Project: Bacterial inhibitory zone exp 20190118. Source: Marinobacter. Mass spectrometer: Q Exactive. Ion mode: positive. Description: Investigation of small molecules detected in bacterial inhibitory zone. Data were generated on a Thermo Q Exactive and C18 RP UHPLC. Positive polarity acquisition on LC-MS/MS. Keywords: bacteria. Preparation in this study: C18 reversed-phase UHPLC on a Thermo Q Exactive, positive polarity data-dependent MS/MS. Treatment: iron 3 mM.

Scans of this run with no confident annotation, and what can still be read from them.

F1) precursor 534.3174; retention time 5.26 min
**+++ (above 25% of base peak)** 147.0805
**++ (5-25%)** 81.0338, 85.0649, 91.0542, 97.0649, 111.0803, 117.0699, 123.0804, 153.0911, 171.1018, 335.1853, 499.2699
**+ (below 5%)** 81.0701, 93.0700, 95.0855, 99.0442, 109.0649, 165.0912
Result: Fragments with one fitting formula: 171.1018 C9H15O3+, 117.0699 C9H9+, 111.0803 C7H11O+, 97.0649 C6H9O+, 91.0542 C7H7+, 85.0649 C5H9O+, 81.0338 C5H5O+. Candidate ion formulas, none certain: C28H44N3O7+ (100% of fragment height). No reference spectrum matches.

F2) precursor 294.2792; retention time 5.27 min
**+++ (above 25% of base peak)** 81.0700 [C6H9+], 83.0857 [C6H11+], 95.0855 [C7H11+ loss of C12H25NO], 97.1013 [C7H13+ loss of C12H23NO], 109.1012 [C8H13+ loss of C11H23NO], 294.2789 [C19H36NO+ precursor]
**++ (5-25%)** 111.1171 [C8H15+ loss of C11H21NO], 114.0914 [C6H12NO+ loss of C13H24], 121.1011 [C9H13+ loss of C10H23NO], 123.1167 [C9H15+ loss of C10H21NO], 128.1071 [C7H14NO+ loss of C12H22], 137.1322 [C10H17+ loss of C9H19NO], 142.1225 [C8H16NO+ loss of C11H20], 156.1385 [C9H18NO+ loss of C10H18], 161.0956, 170.1534 [C10H20NO+ loss of C9H16], 203.1067, 221.1170
Result: A weak lead: FA 18:2 amide of methylamine, C19H35NO, [M+H]+.

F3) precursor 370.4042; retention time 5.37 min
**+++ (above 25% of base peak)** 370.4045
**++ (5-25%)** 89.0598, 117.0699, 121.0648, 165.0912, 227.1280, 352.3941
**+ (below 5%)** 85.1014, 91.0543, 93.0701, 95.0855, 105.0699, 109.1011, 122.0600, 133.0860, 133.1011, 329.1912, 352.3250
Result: Mass differences fit H2O to 352.3941. Fragments with one fitting formula: 133.1011 C10H13+, 133.0860 C6H13O3+, 122.0600 C7H8NO+, 121.0648 C8H9O+, 117.0699 C9H9+, 109.1011 C8H13+, 105.0699 C8H9+, 95.0855 C7H11+, 93.0701 C7H9+, 91.0543 C7H7+, 89.0598 C4H9O2+, 85.1014 C6H13+. Often a marker: 133.0860 (polyethylene glycol unit), 89.0598 (polyethylene glycol unit); isomers are possible. No formula scored well. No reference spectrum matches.

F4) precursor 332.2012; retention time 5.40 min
**+++ (above 25% of base peak)** 250.1228 [C17H16NO+ loss of C6H10], 332.2011 [C23H26NO+ precursor]
**++ (5-25%)** 91.0543 [C7H7+]
**+ (below 5%)** 95.0857 [C7H11+], 117.0699, 169.0863
Result: Composition C23H26NO+; not identified further. A better scan would help confirm this.

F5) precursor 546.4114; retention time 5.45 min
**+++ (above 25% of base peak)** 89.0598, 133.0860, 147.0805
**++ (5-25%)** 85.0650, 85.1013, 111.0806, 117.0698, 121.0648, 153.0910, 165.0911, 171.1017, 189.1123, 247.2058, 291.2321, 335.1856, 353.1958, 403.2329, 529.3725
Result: Fragments with one fitting formula: 171.1017 C9H15O3+, 133.0860 C6H13O3+, 121.0648 C8H9O+, 117.0698 C9H9+, 111.0806 C7H11O+, 89.0598 C4H9O2+, 85.1013 C6H13+, 85.0650 C5H9O+. Often a marker: 133.0860 (polyethylene glycol unit), 89.0598 (polyethylene glycol unit); isomers are possible. No formula scored well. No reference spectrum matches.

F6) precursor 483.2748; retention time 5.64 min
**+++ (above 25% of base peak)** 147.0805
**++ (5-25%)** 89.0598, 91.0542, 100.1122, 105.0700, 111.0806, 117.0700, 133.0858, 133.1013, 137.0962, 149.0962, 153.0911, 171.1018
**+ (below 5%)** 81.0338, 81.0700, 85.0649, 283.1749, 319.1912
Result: Fragments with one fitting formula: 171.1018 C9H15O3+, 149.0962 C10H13O+, 137.0962 C9H13O+, 133.1013 C10H13+, 133.0858 C6H13O3+, 117.0700 C9H9+, 111.0806 C7H11O+, 105.0700 C8H9+, 100.1122 C6H14N+, 91.0542 C7H7+, 89.0598 C4H9O2+. Often a marker: 89.0598 (polyethylene glycol unit); isomers are possible. No formula scored well. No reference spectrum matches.

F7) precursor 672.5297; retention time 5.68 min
**+++ (above 25% of base peak)** 89.0598 [C4H9O2+], 133.0860 [C6H13O3+]
**++ (5-25%)** 85.1013 [C6H13+], 87.0443 [C4H7O2+], 117.0698 [C9H9+], 117.0910 [C6H13O2+], 177.1121 [C8H17O4+], 459.2794 [C20H43O11+]
**+ (below 5%)** 83.0856, 95.0857 [C7H11+], 97.0647, 97.1013 [C7H13+], 109.1012, 111.1169, 123.0808, 314.3422 [C20H44NO+], 655.5002, 672.5262 [C34H74NO11+ precursor]
Result: Ion C34H74NO11+, likely [M+NH4]+ of C34H70O11; structure open. Likely class: Organooxygen compounds.
Ranked candidates for C34H70O11 [M+NH4]+: 0.28 CCCCCCCCCCCCCCOCCOCCOCCOCCOCCOCCOCCOCCOCCOCCO | 0.05 CCCCCCCCCCCCC(C)OCCOCCOCCOCCOCCOCCOCCOCCOCCOCCO (in silico) | 0.67 none of these

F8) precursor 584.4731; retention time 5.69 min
**+++ (above 25% of base peak)** 89.0598 [C4H9O2+], 133.0859 [C6H13O3+]
**++ (5-25%)** 85.1013 [C6H13+], 177.1122 [C8H17O4+], 371.2277 [C16H35O9+]
**+ (below 5%)** 87.0441 [C4H7O2+], 283.1746
Result: [M+NH4]+ of C30H62O9; a weak lead is CCCCCCCCCCCCCCOCCOCCOCCOCCOCCOCCOCCOCCO or something close to it. Likely class: Organooxygen compounds.
Ranked candidates for C30H62O9 [M+NH4]+: 0.59 CCCCCCCCCCCCCCOCCOCCOCCOCCOCCOCCOCCOCCO | 0.41 none of these

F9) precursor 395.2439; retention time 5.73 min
**+++ (above 25% of base peak)** 147.0805 [C10H11O+]
**++ (5-25%)** 81.0701 [C6H9+], 83.0857 [C6H11+], 91.0542 [C7H7+], 93.0700 [C7H9+], 95.0855 [C7H11+], 107.0855 [C8H11+], 109.0648 [C7H9O+], 109.1011 [C8H13+], 111.0804 [C7H11O+], 123.0807, 123.1169 [C9H15+], 127.0751 [C7H11O2+], 153.0911 [C9H13O2+], 171.1017 [C9H15O3+], 378.2665, 395.2416 [C22H35O6+ precursor]
**+ (below 5%)** 85.0649 [C5H9O+]
Result: Best ion formula, uncertain: C22H35O6+. This spectrum alone may not be enough to confirm it.

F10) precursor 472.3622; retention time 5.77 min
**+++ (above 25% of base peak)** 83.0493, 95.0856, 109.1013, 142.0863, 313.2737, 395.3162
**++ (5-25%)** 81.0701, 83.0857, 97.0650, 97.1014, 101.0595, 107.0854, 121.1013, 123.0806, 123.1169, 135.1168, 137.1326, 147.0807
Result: Fragments with one fitting formula: 142.0863 C7H12NO2+, 137.1326 C10H17+, 135.1168 C10H15+, 123.1169 C9H15+, 121.1013 C9H13+, 109.1013 C8H13+, 107.0854 C8H11+, 97.1014 C7H13+, 97.0650 C6H9O+, 95.0856 C7H11+, 83.0857 C6H11+, 83.0493 C5H7O+, 81.0701 C6H9+. Candidate ion formulas, none certain: C26H50NO6+ (100% of fragment height). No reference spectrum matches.

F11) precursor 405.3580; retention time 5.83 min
**+++ (above 25% of base peak)** 85.1013 [C6H13+], 103.0753 [C5H11O2+]
**++ (5-25%)** 83.0857 [C6H11+], 87.0806 [C5H11O+], 89.0599, 95.0856 [C7H11+], 97.0649 [C6H9O+], 97.1013 [C7H13+], 99.1169 [C7H15+], 101.0596 [C5H9O2+], 109.1014 [C8H13+], 113.0596 [C6H9O2+], 117.0910 [C6H13O2+], 121.1012 [C9H13+], 123.0420, 123.0806, 123.1169 [C9H15+], 387.3453
Result: Best ion formula, uncertain: C23H49O5+. Another ion of the same compound would help confirm this.

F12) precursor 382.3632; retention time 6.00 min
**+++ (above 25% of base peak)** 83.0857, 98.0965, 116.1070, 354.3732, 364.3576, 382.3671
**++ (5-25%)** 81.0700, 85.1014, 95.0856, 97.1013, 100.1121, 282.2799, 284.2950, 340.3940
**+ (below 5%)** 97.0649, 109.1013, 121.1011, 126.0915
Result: Fragments with one fitting formula: 116.1070 C6H14NO+, 100.1121 C6H14N+, 98.0965 C6H12N+, 97.1013 C7H13+, 95.0856 C7H11+, 85.1014 C6H13+, 83.0857 C6H11+, 81.0700 C6H9+. No formula scored well. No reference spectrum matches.

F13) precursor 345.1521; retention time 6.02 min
**+++ (above 25% of base peak)** 123.0417 [C5H8NaO2+], 137.0574 [C6H10NaO2+], 197.0785 [C8H14NaO4+ loss of C6H12O4], 271.1156 [C11H20NaO6+ loss of C3H6O2], 345.1523 [C14H26NaO8+ precursor]
**++ (5-25%)** 95.0855 [C7H11+], 97.0648 [C6H9O+], 99.0441 [C5H7O2+], 101.0597 [C5H9O2+], 109.0646 [C7H9O+], 113.0596 [C6H9O2+], 115.0757 [C6H11O2+], 121.1010 [C9H13+], 123.0804, 169.0853 [C9H13O3+ loss of C5H13NaO5], 179.0679 [C8H12NaO3+ loss of C6H14O5], 211.0947 [C9H16NaO4+ loss of C5H10O4], 229.1019
Result: Ion C14H26NaO8+, likely [M+Na]+ of C14H26O8; structure open.

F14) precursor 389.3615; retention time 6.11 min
**+++ (above 25% of base peak)** 85.1013 [C6H13+]
**++ (5-25%)** 83.0857 [C6H11+], 95.0856 [C7H11+], 97.0648 [C6H9O+], 97.1012 [C7H13+], 99.1169 [C7H15+], 109.0650 [C7H9O+], 109.1013 [C8H13+], 117.0911 [C6H13O2+], 123.0806, 389.3594 [C23H49O4+ precursor]
**+ (below 5%)** 81.0699 [C6H9+], 99.0440, 111.1170 [C8H15+], 121.1014, 123.0418, 169.0858, 339.3052
Result: Ion C23H49O4+, likely [M+H]+ of C23H48O4; structure open.
Ranked candidates for C23H48O4 [M+H]+: 0.06 CCCCCCCCCCCCCCOCC(C)OCC(C)OCC(C)O | 0.04 2-[2-(2-heptadecoxyethoxy)ethoxy]ethanol, CCCCCCCCCCCCCCCCCOCCOCCOCCO | 0.90 none of these

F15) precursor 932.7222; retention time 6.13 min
**+++ (above 25% of base peak)** 85.1013 [C6H13+], 89.0598 [C4H9O2+], 103.0754 [C5H11O2+]
**++ (5-25%)** 83.0857 [C6H11+], 87.0441 [C4H7O2+], 87.0805 [C5H11O+], 97.1013 [C7H13+], 101.0598 [C5H9O2+], 111.1167 [C8H15+], 117.0911 [C6H13O2+], 131.1066 [C7H15O2+], 133.0858 [C6H13O3+], 147.1013 [C7H15O3+], 169.1951 [C12H25+], 191.1278 [C9H19O4+], 227.2354, 271.2629 [C17H35O2+], 285.2781 [C18H37O2+]
Result: Best ion formula, uncertain: C48H102NO15+.
